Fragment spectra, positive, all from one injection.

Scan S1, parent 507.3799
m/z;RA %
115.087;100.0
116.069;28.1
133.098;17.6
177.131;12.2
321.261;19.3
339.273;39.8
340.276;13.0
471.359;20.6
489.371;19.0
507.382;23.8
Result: Assigned ions: 489.371 C29H49N2O4+, 471.359 C29H47N2O3+, 133.098 C5H13N2O2+, 115.087 C5H11N2O+. Likely formula C29H50N2O5 ([M+H]+, ion C29H51N2O5+). Likely class: Steroids and steroid derivatives. RT 3.8 min.
Candidates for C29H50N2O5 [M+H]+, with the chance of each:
- 0.05 CC(CCC(=O)NC(CCCN)C(=O)O)C1CCC2C3C(O)CC4CCCCC4(C)C3CC(O)C12C (in silico)
- 0.05 Ornithine-DCA, CC(CCC(=O)NC(CCCN)C(=O)O)C1CCC2C3CCC4CC(O)CCC4(C)C3CC(O)C12C (in silico)
- 0.03 CC(CCC(=O)NCCCC(N)C(=O)O)C1CCC2C3CCC4CC(O)CCC4(C)C3CC(O)C12C (in silico)
- 0.87 not listed

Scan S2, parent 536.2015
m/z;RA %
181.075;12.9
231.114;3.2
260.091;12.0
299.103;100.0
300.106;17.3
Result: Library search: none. Formula candidates: C26H31N3NaO8+ 0.10. RT 3.9 min.

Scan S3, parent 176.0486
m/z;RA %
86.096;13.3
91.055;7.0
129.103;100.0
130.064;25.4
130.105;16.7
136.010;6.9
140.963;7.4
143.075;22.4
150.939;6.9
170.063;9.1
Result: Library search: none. Formula: undetermined. RT 3.9 min.

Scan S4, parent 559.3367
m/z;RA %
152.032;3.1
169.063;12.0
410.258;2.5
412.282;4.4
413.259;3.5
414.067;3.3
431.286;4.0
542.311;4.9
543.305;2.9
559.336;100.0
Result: Likely Gln-CA, CC(CCC(=O)NC(CCC(N)=O)C(=O)O)C1CCC2C3C(O)CC4CC(O)CCC4(C)C3CC(O)C12C or a close isomer (C29H48N2O7, [M+Na]+). Likely class: Steroids and steroid derivatives. RT 4.1 min.

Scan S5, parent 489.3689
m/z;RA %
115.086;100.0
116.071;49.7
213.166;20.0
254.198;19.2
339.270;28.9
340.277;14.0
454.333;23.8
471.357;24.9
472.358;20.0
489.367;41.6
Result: Composition C29H49N2O4+; not identified further. Likely class: Steroids and steroid derivatives. RT 4.2 min.

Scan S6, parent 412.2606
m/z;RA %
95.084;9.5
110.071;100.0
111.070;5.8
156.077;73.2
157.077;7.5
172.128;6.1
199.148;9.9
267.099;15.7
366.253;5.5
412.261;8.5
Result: Likely formula C24H33N3O3 ([M+H]+, ion C24H34N3O3+). Likely class: Carboxylic acids and derivatives. RT 4.2 min.

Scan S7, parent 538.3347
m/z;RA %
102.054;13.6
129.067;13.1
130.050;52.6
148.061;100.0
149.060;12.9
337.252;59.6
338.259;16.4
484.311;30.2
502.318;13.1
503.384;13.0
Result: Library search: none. Formula: undetermined. Small ions: 102.054 C4H8NO2+. RT 4.3 min.

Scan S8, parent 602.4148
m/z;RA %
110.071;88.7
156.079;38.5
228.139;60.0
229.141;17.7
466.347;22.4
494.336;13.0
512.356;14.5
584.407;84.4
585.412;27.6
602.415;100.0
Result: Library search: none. Formula: undetermined. Neutral losses: H2O to 584.407. RT 4.4 min.

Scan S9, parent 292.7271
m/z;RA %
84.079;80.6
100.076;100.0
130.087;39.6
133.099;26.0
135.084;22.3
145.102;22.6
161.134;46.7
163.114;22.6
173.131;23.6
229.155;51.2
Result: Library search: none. Formula: undetermined. RT 4.5 min.

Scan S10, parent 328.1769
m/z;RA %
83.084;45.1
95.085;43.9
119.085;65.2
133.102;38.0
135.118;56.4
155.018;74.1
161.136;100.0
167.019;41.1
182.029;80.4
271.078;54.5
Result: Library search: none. Formula: undetermined. Small ions: 135.118 C10H15+, 133.102 C10H13+, 119.085 C9H11+, 95.085 C7H11+. RT 4.5 min.

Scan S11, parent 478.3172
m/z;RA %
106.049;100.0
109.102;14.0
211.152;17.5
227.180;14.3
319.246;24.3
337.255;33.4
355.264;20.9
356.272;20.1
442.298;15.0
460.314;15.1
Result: Main product ions: 442.298 C27H40NO4+, 355.264 C24H35O2+, 337.255 C24H33O+, 106.049 C3H8NO3+. [M+H]+ of C27H43NO6; a weak lead is 7-oxoserinolithocholic acid, CC(CCC(=O)NC(CO)C(=O)O)C1CCC2C3C(=O)CC4CC(O)CCC4(C)C3CCC12C or something close to it. Likely class: Steroids and steroid derivatives. RT 4.6 min.
Candidates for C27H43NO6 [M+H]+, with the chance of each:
- 0.28 7-oxoserinolithocholic acid, CC(CCC(=O)NC(CO)C(=O)O)C1CCC2C3C(=O)CC4CC(O)CCC4(C)C3CCC12C
- 0.72 not listed

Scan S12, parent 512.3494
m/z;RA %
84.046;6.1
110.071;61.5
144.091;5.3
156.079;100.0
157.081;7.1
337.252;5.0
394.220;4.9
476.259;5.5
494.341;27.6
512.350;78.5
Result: Assigned ions: 494.341 C30H44N3O3+, 110.071 C5H8N3+, 84.046 C4H6NO+. Likely His-CDCA, CC(CCC(=O)NC(Cc1cnc[nH]1)C(=O)O)C1CCC2C3C(O)CC4CC(O)CCC4(C)C3CCC12C or a close isomer (C30H47N3O5, [M+H-H2O]+). Likely class: Steroids and steroid derivatives. RT 4.6 min.
Candidates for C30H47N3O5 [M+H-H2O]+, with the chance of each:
- 0.10 His-CDCA, CC(CCC(=O)NC(Cc1cnc[nH]1)C(=O)O)C1CCC2C3C(O)CC4CC(O)CCC4(C)C3CCC12C
- 0.90 not listed

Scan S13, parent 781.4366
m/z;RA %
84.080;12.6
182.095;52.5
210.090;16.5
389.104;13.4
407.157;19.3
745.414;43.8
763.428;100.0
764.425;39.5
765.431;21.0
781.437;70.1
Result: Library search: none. Formula: undetermined. Neutral losses: H2O to 763.428, 2 H2O to 745.414. Small ions: 84.080 C5H10N+. RT 4.6 min.

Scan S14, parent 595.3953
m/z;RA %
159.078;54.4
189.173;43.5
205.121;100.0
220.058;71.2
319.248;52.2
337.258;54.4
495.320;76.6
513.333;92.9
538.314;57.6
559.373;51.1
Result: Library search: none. Formula: undetermined. Neutral losses: 2 H2O to 559.373. RT 4.7 min.

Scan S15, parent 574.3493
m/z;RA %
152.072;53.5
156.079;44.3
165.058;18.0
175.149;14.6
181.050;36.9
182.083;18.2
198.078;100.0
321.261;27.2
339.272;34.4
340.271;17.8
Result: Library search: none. Formula: undetermined. Small ions: 152.072 C8H10NO2+. RT 4.8 min.

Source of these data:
Mass spectrometer: maXis
Study design: Synthetic mixtures of conjugated bile acids were made by coupling bile acids with amino acids and analysed by LC-MS/MS to build reference spectra. These standards support reverse metabolomics searches of public data. There are no biological groups to compare.
Sample metadata: run type: standard; method: maXis Q-ToF LC-MS/MS; material: synthetic conjugated bile acid mixture (bile acids CA, CDCA, DCA, HDCA, UDCA, muricholic acids with amino acids)
Data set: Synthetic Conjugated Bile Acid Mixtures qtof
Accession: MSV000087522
